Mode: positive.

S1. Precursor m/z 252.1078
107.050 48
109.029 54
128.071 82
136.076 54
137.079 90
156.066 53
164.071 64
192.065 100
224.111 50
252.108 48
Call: Fragments with one fitting formula: 128.071 C6H10NO2+. Observed at 4.7 min.

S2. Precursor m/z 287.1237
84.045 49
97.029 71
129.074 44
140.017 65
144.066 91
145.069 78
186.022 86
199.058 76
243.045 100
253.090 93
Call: Ion formula C12H19N2O6+; adduct and structure open. A better scan would help confirm this. Some main peaks are unassigned, so the spectrum may be mixed. Observed at 4.3 min.

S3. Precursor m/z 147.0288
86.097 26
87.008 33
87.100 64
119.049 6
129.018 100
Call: Mass differences fit H2O to 129.018, C2H4O2 to 87.008. Fragments with one fitting formula: 129.018 C5H5O4+, 87.008 C3H3O3+. Observed at 4.5 min.

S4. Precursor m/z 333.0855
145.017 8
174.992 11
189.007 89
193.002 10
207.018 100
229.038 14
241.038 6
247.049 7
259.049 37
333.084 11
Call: Likely metal adduct ion. Observed at 5.7 min.

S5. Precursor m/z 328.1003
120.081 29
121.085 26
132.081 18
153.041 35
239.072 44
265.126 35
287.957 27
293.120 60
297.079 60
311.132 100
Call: Fragments with one fitting formula: 132.081 C9H10N+, 120.081 C8H10N+. Observed at 4.3 min.

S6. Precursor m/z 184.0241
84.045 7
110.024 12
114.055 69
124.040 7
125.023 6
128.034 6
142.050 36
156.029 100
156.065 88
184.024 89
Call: [M+H]+ of C7H5NO5; a weak lead is Chelidamic acid, O=C(O)c1cc(=O)cc(C(=O)O)[nH]1 or something close to it. Observed at 5.4 min.

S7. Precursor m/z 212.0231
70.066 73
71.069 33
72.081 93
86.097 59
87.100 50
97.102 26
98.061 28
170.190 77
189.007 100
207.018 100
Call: Fragments with one fitting formula: 72.081 C4H10N+, 70.066 C4H8N+. Observed at 5.5 min.

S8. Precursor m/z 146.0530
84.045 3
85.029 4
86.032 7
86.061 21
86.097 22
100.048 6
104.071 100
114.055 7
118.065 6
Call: Fragments with one fitting formula: 86.061 C4H8NO+. Observed at 5.0 min.

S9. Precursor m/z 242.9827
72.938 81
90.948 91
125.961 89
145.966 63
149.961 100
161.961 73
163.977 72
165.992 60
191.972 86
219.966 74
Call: Likely inorganic or metal-containing ion. Observed at 4.6 min.

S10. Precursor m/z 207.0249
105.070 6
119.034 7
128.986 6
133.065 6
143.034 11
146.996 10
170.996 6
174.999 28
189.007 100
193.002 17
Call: Mass differences fit CH4O to 174.999. Fragments with one fitting formula: 143.034 C6H7O4+, 119.034 C4H7O4+. Observed at 5.4 min.

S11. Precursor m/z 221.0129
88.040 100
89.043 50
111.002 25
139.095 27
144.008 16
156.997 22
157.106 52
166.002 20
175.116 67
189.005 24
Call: Mass differences fit CH2O2 + H2O to 156.997. Observed at 4.4 min.

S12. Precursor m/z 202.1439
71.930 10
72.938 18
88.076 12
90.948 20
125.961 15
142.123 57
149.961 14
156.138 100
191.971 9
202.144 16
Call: Ion C10H20NO3+, likely [M+H]+ of C10H19NO3; structure open. Likely class: Carboxylic acids and derivatives. Observed at 4.6 min.
Peak formulas, by exact mass: 202.144 C10H20NO3+ precursor; 156.138 C9H18NO+ (loss of CH2O2); 142.123 C8H16NO+ (loss of C2H4O2); 88.076 C4H10NO+ (loss of C6H10O2)

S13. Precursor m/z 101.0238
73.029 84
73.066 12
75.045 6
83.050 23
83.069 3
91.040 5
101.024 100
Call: Ion formula probably C4H5O3+. May be an in-source fragment. Observed at 4.7 min.
Peak formulas, by exact mass: 101.024 C4H5O3+ precursor; 73.029 C3H5O2+ (loss of CO)

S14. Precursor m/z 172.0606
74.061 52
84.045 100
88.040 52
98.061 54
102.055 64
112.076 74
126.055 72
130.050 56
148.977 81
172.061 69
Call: Ion C7H10NO4+, likely [M+H]+ of C7H9NO4; structure open. Observed at 4.6 min.
Peak formulas, by exact mass: 172.061 C7H10NO4+ precursor; 130.050 C5H8NO3+ (loss of C2H2O); 126.055 C6H8NO2+ (loss of CH2O2); 102.055 C4H8NO2+ (loss of C3H2O2); 98.061 C5H8NO+ (loss of C2H2O3); 88.040 C3H6NO2+ (loss of C4H4O2); 84.045 C4H6NO+ (loss of C3H4O3); 74.061 C3H8NO+ (loss of C4H2O3)

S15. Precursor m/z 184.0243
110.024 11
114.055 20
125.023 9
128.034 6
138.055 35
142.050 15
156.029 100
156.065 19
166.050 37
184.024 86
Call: [M+H]+ of C7H5NO5; a weak lead is Chelidamic acid, O=C(O)c1cc(=O)cc(C(=O)O)[nH]1 or something close to it. Observed at 5.0 min.

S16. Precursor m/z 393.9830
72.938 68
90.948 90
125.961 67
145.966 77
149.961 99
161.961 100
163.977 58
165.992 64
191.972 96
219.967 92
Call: Likely inorganic or metal-containing ion. Observed at 4.1 min.

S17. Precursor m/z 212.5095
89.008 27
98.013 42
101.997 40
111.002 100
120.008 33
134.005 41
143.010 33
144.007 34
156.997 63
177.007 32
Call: No annotation. Observed at 4.2 min.

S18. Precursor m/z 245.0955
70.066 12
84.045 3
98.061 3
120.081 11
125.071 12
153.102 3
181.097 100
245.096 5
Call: [M+H]+ of C10H16N2O3S; a weak lead is Cyclo(L-Pro-OMet), C[S+]([O-])CCC1NC(=O)C2CCCN2C1=O or something close to it. Likely class: Carboxylic acids and derivatives. Observed at 5.2 min.
Peak formulas, by exact mass: 245.096 C10H17N2O3S+ precursor; 181.097 C9H13N2O2+ (loss of CH4OS); 125.071 C6H9N2O+ (loss of C4H8O2S); 120.081 C8H10N+ (loss of C2H7NO3S); 70.066 C4H8N+ (loss of C6H9NO3S)
Candidates for C10H16N2O3S [M+H]+, with the chance of each: Cyclo(L-Pro-OMet), C[S+]([O-])CCC1NC(=O)C2CCCN2C1=O: 56%; something else: 44%

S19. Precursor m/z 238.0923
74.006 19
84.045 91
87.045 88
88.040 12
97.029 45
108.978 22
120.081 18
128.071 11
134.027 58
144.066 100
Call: Ion formula probably C8H16NO7+. Observed at 4.1 min.
Peak formulas, by exact mass: 144.066 C6H10NO3+ (loss of C2H6O4); 128.071 C6H10NO2+ (loss of C2H6O5); 97.029 C5H5O2+ (loss of C3H11NO5); 88.040 C3H6NO2+ (loss of C5H10O5); 87.045 C4H7O2+ (loss of C4H9NO5); 84.045 C4H6NO+ (loss of C4H10O6)

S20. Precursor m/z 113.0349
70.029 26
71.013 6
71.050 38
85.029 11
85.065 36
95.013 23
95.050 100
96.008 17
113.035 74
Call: Ion C4H5N2O2+, likely [M+H]+ of C4H4N2O2; structure open. Observed at 5.3 min.

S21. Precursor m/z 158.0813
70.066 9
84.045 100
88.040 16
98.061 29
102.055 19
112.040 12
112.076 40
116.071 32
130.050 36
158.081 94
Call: Ion C7H12NO3+, likely [M+H]+ of C7H11NO3; structure open. Observed at 4.8 min.
Peak formulas, by exact mass: 158.081 C7H12NO3+ precursor; 130.050 C5H8NO3+ (loss of C2H4); 116.071 C5H10NO2+ (loss of C2H2O); 112.076 C6H10NO+ (loss of CH2O2); 112.040 C5H6NO2+ (loss of C2H6O); 102.055 C4H8NO2+ (loss of C3H4O); 98.061 C5H8NO+ (loss of C2H4O2); 88.040 C3H6NO2+ (loss of C4H6O); 84.045 C4H6NO+ (loss of C3H6O2); 70.066 C4H8N+ (loss of C3H4O3)

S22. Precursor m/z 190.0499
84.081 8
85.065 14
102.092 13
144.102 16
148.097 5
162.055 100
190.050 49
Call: Ion C10H8NO3+, likely [M+H]+ of C10H7NO3; structure open. A better scan would help confirm this. Observed at 5.2 min.
Peak formulas, by exact mass: 190.050 C10H8NO3+ precursor; 162.055 C9H8NO2+ (loss of CO)
Candidates for C10H7NO3 [M+H]+, with the chance of each: Kynurenic acid, O=C(O)c1cc(=O)c2ccccc2[nH]1: 35%; (8-hydroxyquinolin-2-yl) formate, O=COc1ccc2cccc(O)c2n1: 15%; 8-hydroxy-2-quinolinecarboxylic acid, O=C(O)c1ccc2cccc(O)c2n1: 4%; something else: 46%

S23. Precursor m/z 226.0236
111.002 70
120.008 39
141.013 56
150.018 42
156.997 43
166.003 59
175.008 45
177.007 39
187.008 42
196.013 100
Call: Mass differences fit CH2O to 196.013, C2H4O2 to 166.003. Observed at 4.7 min.

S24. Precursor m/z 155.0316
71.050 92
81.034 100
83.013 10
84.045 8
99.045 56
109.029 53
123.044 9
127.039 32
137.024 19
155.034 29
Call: Ion C7H7O4+, likely [M+H]+ of C7H6O4; structure open. Observed at 5.3 min.
Peak formulas, by exact mass: 155.034 C7H7O4+ precursor; 137.024 C7H5O3+ (loss of H2O); 127.039 C6H7O3+ (loss of CO); 109.029 C6H5O2+ (loss of CH2O2); 99.045 C5H7O2+ (loss of C2O2); 83.013 C4H3O2+ (loss of C3H4O2); 81.034 C5H5O+ (loss of C2H2O3); 71.050 C4H7O+ (loss of C3O3)

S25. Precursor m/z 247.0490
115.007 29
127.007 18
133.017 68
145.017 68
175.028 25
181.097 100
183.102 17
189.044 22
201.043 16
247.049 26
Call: Mass differences fit CH2O2 to 201.043, C5H8O4 to 115.007. Observed at 5.8 min.

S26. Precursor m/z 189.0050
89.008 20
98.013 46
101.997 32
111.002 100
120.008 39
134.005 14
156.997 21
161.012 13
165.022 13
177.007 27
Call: Unknown. Observed at 4.4 min.

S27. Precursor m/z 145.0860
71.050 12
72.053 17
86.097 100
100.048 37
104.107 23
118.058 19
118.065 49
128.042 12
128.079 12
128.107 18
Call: No confident match or formula. Observed at 5.8 min.

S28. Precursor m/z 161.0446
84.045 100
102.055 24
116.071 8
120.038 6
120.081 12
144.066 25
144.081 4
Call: Fragments with one fitting formula: 84.045 C4H6NO+. Observed at 5.0 min.

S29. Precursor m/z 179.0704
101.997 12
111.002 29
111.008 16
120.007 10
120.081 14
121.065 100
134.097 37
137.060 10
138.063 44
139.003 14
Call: Mass differences fit C5H8 to 111.008. Fragments with one fitting formula: 121.065 C8H9O+, 111.008 C5H3O3+. Observed at 4.4 min.

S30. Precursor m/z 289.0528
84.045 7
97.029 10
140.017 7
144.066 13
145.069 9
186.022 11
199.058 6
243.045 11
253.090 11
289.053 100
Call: Fragments with one fitting formula: 97.029 C5H5O2+, 84.045 C4H6NO+. Observed at 4.3 min.

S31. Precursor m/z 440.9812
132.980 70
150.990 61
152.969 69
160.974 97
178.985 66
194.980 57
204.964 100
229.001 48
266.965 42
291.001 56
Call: Likely inorganic or metal-containing ion. Observed at 4.3 min.

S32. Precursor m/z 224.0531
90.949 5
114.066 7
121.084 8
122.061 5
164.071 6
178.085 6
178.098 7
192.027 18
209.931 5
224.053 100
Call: Ion formula probably C8H11NNaO5+. Observed at 5.5 min.

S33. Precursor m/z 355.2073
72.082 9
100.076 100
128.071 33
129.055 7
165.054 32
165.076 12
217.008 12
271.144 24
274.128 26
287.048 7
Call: Fragments with one fitting formula: 129.055 C6H9O3+, 128.071 C6H10NO2+, 100.076 C5H10NO+. Observed at 5.2 min.

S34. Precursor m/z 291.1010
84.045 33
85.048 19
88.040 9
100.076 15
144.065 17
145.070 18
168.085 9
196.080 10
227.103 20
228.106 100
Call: Ion formula C11H19N2O5S+; adduct and structure open. A better scan would help confirm this. Observed at 4.9 min.

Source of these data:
Organism listed for the study: Streptomyces
Instrument: Q Exactive
Study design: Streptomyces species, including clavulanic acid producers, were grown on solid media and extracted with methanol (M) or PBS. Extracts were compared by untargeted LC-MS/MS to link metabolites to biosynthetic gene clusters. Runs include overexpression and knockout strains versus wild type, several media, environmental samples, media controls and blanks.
This injection: extract: methanol; genotype: wild type
Dataset: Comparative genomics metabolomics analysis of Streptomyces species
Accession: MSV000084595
